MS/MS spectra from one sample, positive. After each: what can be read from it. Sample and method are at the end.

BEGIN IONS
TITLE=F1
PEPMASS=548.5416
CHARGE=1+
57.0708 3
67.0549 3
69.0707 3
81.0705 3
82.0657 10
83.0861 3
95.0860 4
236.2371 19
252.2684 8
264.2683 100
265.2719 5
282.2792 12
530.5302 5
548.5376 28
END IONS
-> Ion formula C36H70NO2+; adduct and structure open. RT = 15.6 min

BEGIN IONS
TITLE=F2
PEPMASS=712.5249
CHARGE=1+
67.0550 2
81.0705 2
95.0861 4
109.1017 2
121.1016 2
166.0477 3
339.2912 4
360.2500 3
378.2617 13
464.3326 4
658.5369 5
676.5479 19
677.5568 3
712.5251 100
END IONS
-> Small ions: 121.1016 C9H13+, 109.1017 C8H13+, 95.0861 C7H11+, 81.0705 C6H9+, 67.0550 C5H7+. RT = 15.6 min

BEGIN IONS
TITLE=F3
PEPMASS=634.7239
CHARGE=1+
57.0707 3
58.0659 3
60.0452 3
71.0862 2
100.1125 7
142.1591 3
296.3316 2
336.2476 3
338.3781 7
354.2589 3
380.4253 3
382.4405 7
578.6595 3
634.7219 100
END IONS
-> Ion formula C44H92N+; adduct and structure open. RT = 15.7 min

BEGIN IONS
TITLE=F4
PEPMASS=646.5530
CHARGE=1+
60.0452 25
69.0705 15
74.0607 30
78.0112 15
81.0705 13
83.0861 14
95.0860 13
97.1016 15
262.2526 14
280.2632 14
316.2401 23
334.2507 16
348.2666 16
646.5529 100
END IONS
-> Small ions: 97.1016 C7H13+, 95.0860 C7H11+, 83.0861 C6H11+, 81.0705 C6H9+, 74.0607 C3H8NO+, 69.0705 C5H9+, 60.0452 C2H6NO+. Candidate ion formulas, none certain: C37H77NO5P+ 0.15. RT = 15.7 min

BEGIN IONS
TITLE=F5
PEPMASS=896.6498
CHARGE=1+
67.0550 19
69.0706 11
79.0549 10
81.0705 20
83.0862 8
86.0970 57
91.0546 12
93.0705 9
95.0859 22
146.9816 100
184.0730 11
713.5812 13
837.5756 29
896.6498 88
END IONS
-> Likely the lipid PC O-44:7 (C52H92NO7P, [M+Na]+). Another ion of the same compound would help confirm this. (p = 0.87). RT = 15.7 min.
Assigned peaks: 896.6498: C52H92NNaO7P+ (precursor); 184.0730: C9H12O4+•; 146.9816: C2H5NaO4P+; 95.0859: C7H11+; 93.0705: C7H9+; 91.0546: C7H7+; 86.0970: C5H12N+; 83.0862: C6H11+; 81.0705: C6H9+; 79.0549: C6H7+; 69.0706: C5H9+; 67.0550: C5H7+

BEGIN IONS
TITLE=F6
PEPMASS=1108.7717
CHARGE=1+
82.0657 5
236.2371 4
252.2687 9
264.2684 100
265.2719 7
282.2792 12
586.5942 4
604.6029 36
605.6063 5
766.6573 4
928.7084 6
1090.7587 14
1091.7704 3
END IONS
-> Ion formula C58H110NO18+; adduct and structure open. RT = 15.7 min

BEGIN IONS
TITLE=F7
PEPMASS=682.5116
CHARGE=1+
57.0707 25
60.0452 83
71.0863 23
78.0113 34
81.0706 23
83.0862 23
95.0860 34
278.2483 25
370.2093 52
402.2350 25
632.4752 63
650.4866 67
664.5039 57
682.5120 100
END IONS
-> Losses from the precursor: H2O to 664.5039, CH4O to 650.4866. Small ions: 95.0860 C7H11+, 83.0862 C6H11+, 81.0706 C6H9+, 71.0863 C5H11+. RT = 15.7 min

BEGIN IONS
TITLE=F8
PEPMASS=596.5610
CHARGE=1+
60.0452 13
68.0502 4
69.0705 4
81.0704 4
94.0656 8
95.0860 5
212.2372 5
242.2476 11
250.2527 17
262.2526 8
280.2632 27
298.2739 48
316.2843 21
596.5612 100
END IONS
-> Ion formula probably C37H74NO4+. RT = 15.8 min

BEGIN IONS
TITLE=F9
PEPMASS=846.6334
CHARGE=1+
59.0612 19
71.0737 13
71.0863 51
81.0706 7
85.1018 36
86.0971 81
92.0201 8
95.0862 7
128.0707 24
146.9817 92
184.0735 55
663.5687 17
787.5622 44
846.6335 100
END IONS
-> Ion formula probably C48H90NNaO7P+. (p = 0.58). RT = 15.8 min.
Assigned peaks: 846.6335: C48H90NNaO7P+ (precursor); 787.5622: C45H81NaO7P+ loss of C3H9N; 146.9817: C2H5NaO4P+; 128.0707: C6H10NO2+; 95.0862: C7H11+; 86.0971: C5H12N+; 85.1018: C6H13+; 81.0706: C6H9+; 71.0863: C5H11+

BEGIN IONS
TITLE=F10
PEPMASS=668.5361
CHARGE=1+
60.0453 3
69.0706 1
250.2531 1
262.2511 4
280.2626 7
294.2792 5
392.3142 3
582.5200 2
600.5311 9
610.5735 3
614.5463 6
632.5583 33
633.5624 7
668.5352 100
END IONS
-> Likely inorganic or metal-containing ion. A better scan would help confirm this. (p = 0.77). RT = 15.8 min

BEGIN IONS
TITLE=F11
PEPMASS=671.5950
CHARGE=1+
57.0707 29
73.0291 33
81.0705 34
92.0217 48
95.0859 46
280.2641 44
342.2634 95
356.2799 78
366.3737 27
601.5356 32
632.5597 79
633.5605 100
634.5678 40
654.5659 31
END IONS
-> Small ions: 95.0859 C7H11+, 81.0705 C6H9+, 73.0291 C3H5O2+. RT = 15.8 min

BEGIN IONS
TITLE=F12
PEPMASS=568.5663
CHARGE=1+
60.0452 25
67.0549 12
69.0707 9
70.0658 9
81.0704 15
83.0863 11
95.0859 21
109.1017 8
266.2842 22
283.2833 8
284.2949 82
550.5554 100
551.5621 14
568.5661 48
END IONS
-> Likely the lipid Cer 36:0;O2 (C36H73NO3, [M+H]+). RT = 15.8 min

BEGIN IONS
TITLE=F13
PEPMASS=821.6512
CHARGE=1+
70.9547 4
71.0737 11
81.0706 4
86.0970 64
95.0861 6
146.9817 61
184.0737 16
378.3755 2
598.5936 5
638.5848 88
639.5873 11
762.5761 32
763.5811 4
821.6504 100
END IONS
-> Ion formula C46H91N2NaO6P+; adduct and structure open. Class: Sphingolipids. (p = 0.99). RT = 15.8 min.
Assigned peaks: 821.6504: C46H91N2NaO6P+ (precursor); 146.9817: C2H5NaO4P+; 95.0861: C7H11+; 86.0970: C5H12N+; 81.0706: C6H9+

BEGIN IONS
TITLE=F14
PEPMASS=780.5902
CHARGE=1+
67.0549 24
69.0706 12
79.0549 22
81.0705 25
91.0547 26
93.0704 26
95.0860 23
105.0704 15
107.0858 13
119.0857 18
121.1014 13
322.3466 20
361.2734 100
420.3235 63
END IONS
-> Ion formula C45H83NO7P+; adduct and structure open. (p = 1.00). RT = 15.8 min.
Assigned peaks: 121.1014: C9H13+; 119.0857: C9H11+; 107.0858: C8H11+; 105.0704: C8H9+; 95.0860: C7H11+; 93.0704: C7H9+; 91.0547: C7H7+; 81.0705: C6H9+; 79.0549: C6H7+; 69.0706: C5H9+; 67.0549: C5H7+

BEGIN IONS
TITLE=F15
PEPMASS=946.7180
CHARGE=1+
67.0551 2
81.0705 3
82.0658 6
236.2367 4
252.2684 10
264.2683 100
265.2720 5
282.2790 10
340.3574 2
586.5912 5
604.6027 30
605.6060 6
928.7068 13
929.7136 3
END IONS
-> Ion formula C52H100NO13+; adduct and structure open. RT = 15.9 min

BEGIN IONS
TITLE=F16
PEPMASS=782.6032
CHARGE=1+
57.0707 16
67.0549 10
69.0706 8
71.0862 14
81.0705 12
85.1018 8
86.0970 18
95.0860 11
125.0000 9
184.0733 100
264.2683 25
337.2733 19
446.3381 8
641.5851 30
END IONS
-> Ion formula probably C45H85NO7P+. A better scan would help confirm this. (p = 0.64). RT = 15.9 min.
Assigned peaks: 184.0733: C5H15NO4P+; 125.0000: C2H6O4P+; 95.0860: C7H11+; 86.0970: C5H12N+; 85.1018: C6H13+; 81.0705: C6H9+; 71.0862: C5H11+; 69.0706: C5H9+; 67.0549: C5H7+; 57.0707: C4H9+

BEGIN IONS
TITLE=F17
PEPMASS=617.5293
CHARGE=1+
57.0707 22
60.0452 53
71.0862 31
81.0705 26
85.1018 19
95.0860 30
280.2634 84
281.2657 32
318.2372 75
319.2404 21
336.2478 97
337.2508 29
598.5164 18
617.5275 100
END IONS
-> Small ions: 95.0860 C7H11+, 85.1018 C6H13+, 81.0705 C6H9+, 71.0862 C5H11+. RT = 16.0 min

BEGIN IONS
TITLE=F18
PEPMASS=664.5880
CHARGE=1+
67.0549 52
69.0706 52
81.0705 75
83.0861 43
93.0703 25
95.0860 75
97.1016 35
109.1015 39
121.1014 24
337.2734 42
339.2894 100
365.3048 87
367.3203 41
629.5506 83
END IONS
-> Ion formula C41H78NO5+; adduct and structure open. (p = 0.97). RT = 16.0 min.
Assigned peaks: 121.1014: C9H13+; 109.1015: C8H13+; 97.1016: C7H13+; 95.0860: C7H11+; 93.0703: C7H9+; 83.0861: C6H11+; 81.0705: C6H9+; 69.0706: C5H9+; 67.0549: C5H7+

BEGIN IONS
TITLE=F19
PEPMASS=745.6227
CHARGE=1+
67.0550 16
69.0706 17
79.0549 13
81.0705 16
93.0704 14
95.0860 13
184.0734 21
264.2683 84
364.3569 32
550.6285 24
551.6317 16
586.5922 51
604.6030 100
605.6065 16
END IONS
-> Ion formula C42H86N2O6P+; adduct and structure open. RT = 16.1 min

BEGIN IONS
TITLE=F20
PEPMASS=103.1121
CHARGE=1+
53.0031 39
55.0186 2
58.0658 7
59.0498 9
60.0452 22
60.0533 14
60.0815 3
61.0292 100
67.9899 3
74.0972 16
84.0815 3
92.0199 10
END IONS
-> Small ions: 74.0972 C4H12N+, 59.0498 C3H7O+, 58.0658 C3H8N+. RT = 16.1 min

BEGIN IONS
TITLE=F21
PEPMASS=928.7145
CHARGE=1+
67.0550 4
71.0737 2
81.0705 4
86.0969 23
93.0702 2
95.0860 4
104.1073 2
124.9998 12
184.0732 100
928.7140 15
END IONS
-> Likely the lipid PC 48:6 (C56H100NO8P, [M+H-H2O]+). (p = 0.76). RT = 16.1 min.
Assigned peaks: 928.7140: C56H99NO7P+ (precursor); 184.0732: C5H15NO4P+; 124.9998: C2H6O4P+; 86.0969: C5H12N+; 81.0705: C6H9+

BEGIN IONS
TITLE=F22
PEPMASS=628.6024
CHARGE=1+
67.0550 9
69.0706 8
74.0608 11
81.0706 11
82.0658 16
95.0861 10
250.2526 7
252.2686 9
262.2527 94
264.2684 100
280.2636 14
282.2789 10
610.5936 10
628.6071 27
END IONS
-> Ion formula C42H78NO2+; adduct and structure open. RT = 16.2 min

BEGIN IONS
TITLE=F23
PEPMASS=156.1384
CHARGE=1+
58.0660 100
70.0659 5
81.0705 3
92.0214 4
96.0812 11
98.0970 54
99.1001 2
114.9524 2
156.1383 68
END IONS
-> Tentatively Triacetonamine, CC1(C)CC(=O)CC(C)(C)N1 (C9H17NO, [M+H]+). (p = 0.66). RT = 16.2 min.
Chance of each structure for C9H17NO [M+H]+: Triacetonamine, CC1(C)CC(=O)CC(C)(C)N1 66%; none of these 34%
Assigned peaks: 156.1383: C9H18NO+ (precursor); 98.0970: C6H12N+ loss of C3H6O; 96.0812: C6H10N+ loss of C3H8O; 70.0659: C4H8N+ loss of C5H10O; 58.0660: C3H8N+ loss of C6H10O

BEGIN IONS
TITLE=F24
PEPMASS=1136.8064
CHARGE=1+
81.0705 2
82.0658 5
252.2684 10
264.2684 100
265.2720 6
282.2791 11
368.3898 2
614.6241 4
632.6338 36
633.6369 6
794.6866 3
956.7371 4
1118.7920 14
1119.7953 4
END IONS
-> Ion formula C60H114NO18+; adduct and structure open. RT = 16.2 min

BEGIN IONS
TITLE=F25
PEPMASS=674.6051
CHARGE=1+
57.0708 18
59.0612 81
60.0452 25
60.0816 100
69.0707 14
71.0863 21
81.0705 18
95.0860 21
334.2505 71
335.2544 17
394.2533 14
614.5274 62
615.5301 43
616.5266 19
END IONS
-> Small ions: 95.0860 C7H11+, 81.0705 C6H9+, 71.0863 C5H11+, 69.0707 C5H9+. RT = 16.3 min

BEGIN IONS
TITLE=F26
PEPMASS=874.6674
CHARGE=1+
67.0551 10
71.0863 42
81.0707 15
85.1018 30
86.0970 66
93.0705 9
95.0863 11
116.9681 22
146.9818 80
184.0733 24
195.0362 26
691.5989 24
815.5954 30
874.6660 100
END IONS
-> Ion formula probably C50H94NNaO7P+. (p = 0.50). RT = 16.3 min.
Assigned peaks: 874.6660: C50H94NNaO7P+ (precursor); 815.5954: C47H85NaO7P+ loss of C3H9N; 146.9818: C2H5NaO4P+; 95.0863: C7H11+; 93.0705: C7H9+; 86.0970: C5H12N+; 85.1018: C6H13+; 81.0707: C6H9+; 71.0863: C5H11+; 67.0551: C5H7+

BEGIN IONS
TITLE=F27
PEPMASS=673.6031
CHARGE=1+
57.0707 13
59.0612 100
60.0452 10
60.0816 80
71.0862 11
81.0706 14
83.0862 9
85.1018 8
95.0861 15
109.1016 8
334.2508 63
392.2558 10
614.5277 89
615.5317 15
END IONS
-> Small ions: 109.1016 C8H13+, 95.0861 C7H11+, 85.1018 C6H13+, 83.0862 C6H11+, 81.0706 C6H9+, 71.0862 C5H11+. RT = 16.3 min

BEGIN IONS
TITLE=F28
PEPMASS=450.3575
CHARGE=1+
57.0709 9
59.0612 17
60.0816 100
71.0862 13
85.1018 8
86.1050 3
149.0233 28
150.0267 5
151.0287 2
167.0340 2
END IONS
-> Small ions: 85.1018 C6H13+, 71.0862 C5H11+. RT = 16.3 min

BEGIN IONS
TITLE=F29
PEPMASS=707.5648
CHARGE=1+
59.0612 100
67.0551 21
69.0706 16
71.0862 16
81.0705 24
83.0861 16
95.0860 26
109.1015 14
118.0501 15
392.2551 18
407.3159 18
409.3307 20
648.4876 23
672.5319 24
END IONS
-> Small ions: 118.0501 C4H8NO3+, 109.1015 C8H13+, 95.0860 C7H11+, 83.0861 C6H11+, 81.0705 C6H9+, 71.0862 C5H11+, 69.0706 C5H9+. RT = 16.3 min

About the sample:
Organism: Homo sapiens
Instrument: Q-Exactive MS
Study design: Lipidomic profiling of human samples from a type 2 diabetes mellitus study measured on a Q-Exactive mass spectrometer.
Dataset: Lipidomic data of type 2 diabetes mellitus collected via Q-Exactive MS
